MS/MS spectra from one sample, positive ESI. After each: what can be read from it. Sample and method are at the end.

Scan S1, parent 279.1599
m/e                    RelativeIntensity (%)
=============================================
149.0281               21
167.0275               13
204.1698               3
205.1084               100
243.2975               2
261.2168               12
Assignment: Ion formula C16H23O4+; adduct and structure open. A better scan would help confirm this. Some main peaks are unassigned, so the spectrum may be mixed. Retention 11.2 min.

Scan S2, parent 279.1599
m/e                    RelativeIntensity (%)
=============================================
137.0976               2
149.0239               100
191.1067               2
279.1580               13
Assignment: Tentatively Dibutyl phthalate, CCCCOC(=O)c1ccccc1C(=O)OCCCC or a related isomer (C16H22O4, [M+H]+). Likely class: Benzene and substituted derivatives. (p = 0.52). Retention 11.4 min.
Assigned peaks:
- 149.0239 C8H5O3+
- 279.1580 C16H23O4+ (precursor)
Possible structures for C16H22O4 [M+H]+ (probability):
- 52% Dibutyl phthalate, CCCCOC(=O)c1ccccc1C(=O)OCCCC
- 7% Diisobutyl phthalate, CC(C)COC(=O)c1ccccc1C(=O)OCC(C)C
- 5% MEHP, CCCCC(CC)COC(=O)c1ccccc1C(=O)O
- 36% something else

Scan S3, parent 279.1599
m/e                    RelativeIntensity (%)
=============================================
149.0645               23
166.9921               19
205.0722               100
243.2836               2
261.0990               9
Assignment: Ion formula C16H23O4+; adduct and structure open. A better scan would help confirm this. Some main peaks are unassigned, so the spectrum may be mixed. Retention 11.4 min.

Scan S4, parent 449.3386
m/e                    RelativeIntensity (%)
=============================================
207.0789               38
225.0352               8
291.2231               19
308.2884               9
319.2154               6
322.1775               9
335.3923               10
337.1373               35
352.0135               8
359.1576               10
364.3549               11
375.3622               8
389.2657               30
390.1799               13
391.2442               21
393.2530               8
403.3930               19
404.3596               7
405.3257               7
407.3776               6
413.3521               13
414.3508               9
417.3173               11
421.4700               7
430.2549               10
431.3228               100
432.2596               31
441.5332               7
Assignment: Best ion formula, uncertain: C26H45N2O4+. A better scan would help confirm this. Retention 11.5 min.

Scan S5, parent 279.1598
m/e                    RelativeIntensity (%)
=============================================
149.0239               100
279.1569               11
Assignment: Likely formula C16H22O4 ([M+H]+, ion C16H23O4+). (p = 0.89). Retention 11.5 min.
Assigned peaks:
- 149.0239 C8H5O3+
- 279.1569 C16H23O4+ (precursor)
Possible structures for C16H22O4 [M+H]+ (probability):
- 35% Dibutyl phthalate, CCCCOC(=O)c1ccccc1C(=O)OCCCC
- 7% Diisobutyl phthalate, CC(C)COC(=O)c1ccccc1C(=O)OCC(C)C
- 6% Octyl hydrogen phthalate, CCCCCCCCOC(=O)c1ccccc1C(=O)O
- 52% something else

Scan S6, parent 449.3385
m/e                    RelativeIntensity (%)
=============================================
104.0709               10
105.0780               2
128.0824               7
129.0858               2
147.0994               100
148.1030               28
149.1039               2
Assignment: Best ion formula, uncertain: C26H45N2O4+. A better scan would help confirm this. Some main peaks are unassigned, so the spectrum may be mixed. Retention 11.6 min.

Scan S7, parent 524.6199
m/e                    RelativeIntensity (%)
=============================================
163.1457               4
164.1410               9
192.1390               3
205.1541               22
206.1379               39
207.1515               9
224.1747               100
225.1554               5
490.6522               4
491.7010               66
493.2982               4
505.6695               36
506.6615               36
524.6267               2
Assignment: Likely inorganic or metal-containing ion. A better scan would help confirm this. (p = 0.78). Retention 11.7 min.

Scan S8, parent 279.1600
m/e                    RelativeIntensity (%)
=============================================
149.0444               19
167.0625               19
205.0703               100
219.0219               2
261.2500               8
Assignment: Ion formula C16H23O4+; adduct and structure open. A better scan would help confirm this. Some main peaks are unassigned, so the spectrum may be mixed. Retention 11.8 min.

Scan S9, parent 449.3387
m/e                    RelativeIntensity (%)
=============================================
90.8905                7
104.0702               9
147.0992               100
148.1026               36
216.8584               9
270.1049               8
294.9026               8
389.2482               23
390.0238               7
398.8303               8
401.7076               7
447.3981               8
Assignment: Ion formula C26H45N2O4+; adduct and structure open. A better scan would help confirm this. Some main peaks are unassigned, so the spectrum may be mixed. Retention 11.8 min.

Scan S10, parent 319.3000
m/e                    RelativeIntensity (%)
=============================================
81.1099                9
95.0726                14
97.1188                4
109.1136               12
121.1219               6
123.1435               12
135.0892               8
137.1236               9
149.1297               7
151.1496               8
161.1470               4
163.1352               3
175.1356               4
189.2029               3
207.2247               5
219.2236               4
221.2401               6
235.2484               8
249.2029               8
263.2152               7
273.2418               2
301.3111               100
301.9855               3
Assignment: Ion formula C22H39O+; adduct and structure open. A better scan would help confirm this. Some main peaks are unassigned, so the spectrum may be mixed. Retention 12.0 min.

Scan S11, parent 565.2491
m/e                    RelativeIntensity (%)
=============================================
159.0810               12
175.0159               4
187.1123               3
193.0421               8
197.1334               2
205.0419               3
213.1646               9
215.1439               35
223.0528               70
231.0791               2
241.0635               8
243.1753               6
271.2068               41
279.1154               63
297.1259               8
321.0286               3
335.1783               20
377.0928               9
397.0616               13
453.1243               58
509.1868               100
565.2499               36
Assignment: Best ion formula, uncertain: C29H43O7P2+. (p = 0.58). Retention 12.0 min.
Assigned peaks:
- 159.0810 C11H11O+
- 213.1646 C16H21+
- 215.1439 C15H19O+
- 223.0528 C11H12O3P+
- 241.0635 C11H14O4P+
- 243.1753 C17H23O+
- 271.2068 C19H27O+
- 279.1154 C15H20O3P+
- 297.1259 C15H22O4P+
- 335.1783 C19H28O3P+
- 377.0928 C15H23O7P2+
- 397.0616 C17H19O7P2+
- 453.1243 C21H27O7P2+
- 509.1868 C25H35O7P2+ loss of C4H8
- 565.2499 C29H43O7P2+ (precursor)

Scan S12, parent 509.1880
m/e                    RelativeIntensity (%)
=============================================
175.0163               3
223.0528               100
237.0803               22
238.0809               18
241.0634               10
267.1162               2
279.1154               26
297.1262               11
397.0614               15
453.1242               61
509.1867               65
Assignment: Likely metal adduct ion. (p = 0.66). Retention 12.1 min.

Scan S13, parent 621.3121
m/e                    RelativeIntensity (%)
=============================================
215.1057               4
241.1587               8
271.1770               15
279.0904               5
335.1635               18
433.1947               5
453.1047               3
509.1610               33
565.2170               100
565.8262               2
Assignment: Ion formula C33H51O7P2+; adduct and structure open. A better scan would help confirm this. Some main peaks are unassigned, so the spectrum may be mixed. Retention 12.1 min.

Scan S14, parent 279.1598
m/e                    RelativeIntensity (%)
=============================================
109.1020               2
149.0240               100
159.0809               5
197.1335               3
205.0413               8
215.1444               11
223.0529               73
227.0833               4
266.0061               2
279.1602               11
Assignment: Tentatively Dibutyl phthalate, CCCCOC(=O)c1ccccc1C(=O)OCCCC or a related isomer (C16H22O4, [M+H]+). (p = 0.52). Retention 12.2 min.
Assigned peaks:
- 149.0240 C8H5O3+
- 159.0809 C11H11O+
- 215.1444 C15H19O+ loss of CH2O2 + H2O
- 279.1602 C16H23O4+ (precursor)
Possible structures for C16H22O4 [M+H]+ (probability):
- 52% Dibutyl phthalate, CCCCOC(=O)c1ccccc1C(=O)OCCCC
- 9% Diisobutyl phthalate, CC(C)COC(=O)c1ccccc1C(=O)OCC(C)C
- 4% Octyl hydrogen phthalate, CCCCCCCCOC(=O)c1ccccc1C(=O)O
- 35% something else

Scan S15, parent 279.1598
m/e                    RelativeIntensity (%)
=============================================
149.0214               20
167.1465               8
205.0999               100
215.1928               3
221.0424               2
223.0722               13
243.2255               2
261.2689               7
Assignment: Ion formula C16H23O4+; adduct and structure open. A better scan would help confirm this. Retention 12.2 min.

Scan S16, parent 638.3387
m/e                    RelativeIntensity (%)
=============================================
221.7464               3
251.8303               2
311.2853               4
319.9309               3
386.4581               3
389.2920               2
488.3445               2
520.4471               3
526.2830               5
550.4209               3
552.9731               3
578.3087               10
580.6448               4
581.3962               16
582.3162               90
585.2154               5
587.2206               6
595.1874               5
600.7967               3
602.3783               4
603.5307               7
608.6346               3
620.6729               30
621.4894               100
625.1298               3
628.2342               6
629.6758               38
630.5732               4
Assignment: Best ion formula, uncertain: C33H54NO7P2+. This ion alone may not settle the call. Some main peaks are unassigned, so the spectrum may be mixed. Retention 12.2 min.

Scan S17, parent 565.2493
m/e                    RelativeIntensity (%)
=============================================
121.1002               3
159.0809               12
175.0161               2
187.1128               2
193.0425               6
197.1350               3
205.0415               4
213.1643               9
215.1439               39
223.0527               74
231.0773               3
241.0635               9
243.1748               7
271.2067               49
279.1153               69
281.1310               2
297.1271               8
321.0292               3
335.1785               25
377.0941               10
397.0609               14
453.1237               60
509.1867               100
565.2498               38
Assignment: Best ion formula, uncertain: C29H43O7P2+. (p = 0.58). Retention 12.2 min.
Assigned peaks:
- 159.0809 C11H11O+
- 213.1643 C16H21+
- 215.1439 C15H19O+
- 223.0527 C11H12O3P+
- 241.0635 C11H14O4P+
- 243.1748 C17H23O+
- 271.2067 C19H27O+
- 279.1153 C15H20O3P+
- 297.1271 C15H22O4P+
- 335.1785 C19H28O3P+
- 377.0941 C15H23O7P2+
- 397.0609 C17H19O7P2+
- 453.1237 C21H27O7P2+
- 509.1867 C25H35O7P2+ loss of C4H8
- 565.2498 C29H43O7P2+ (precursor)

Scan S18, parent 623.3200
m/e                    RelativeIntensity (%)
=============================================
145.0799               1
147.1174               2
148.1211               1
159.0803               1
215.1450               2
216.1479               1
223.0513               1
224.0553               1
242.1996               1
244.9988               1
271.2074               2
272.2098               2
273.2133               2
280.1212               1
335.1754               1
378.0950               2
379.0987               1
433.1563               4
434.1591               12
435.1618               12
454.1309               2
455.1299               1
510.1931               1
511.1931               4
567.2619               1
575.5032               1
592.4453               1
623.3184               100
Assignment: Best ion formula, uncertain: C33H51O7P2+. The selected precursor is its M+2 isotope peak. Retention 12.2 min.

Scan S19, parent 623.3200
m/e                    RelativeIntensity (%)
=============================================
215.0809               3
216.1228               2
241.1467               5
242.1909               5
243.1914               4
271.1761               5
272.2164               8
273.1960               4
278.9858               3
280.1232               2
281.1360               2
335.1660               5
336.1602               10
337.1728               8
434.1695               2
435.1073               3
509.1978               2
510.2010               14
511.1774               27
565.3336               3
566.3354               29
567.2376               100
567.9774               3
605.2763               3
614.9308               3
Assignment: Best ion formula, uncertain: C33H51O7P2+. The selected precursor is its M+2 isotope peak. Retention 12.2 min.

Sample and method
MS platform: LTQ Velos ETD
Run type: pooled QC
Method: LC-MS/MS lipidomics, positive mode
Dataset: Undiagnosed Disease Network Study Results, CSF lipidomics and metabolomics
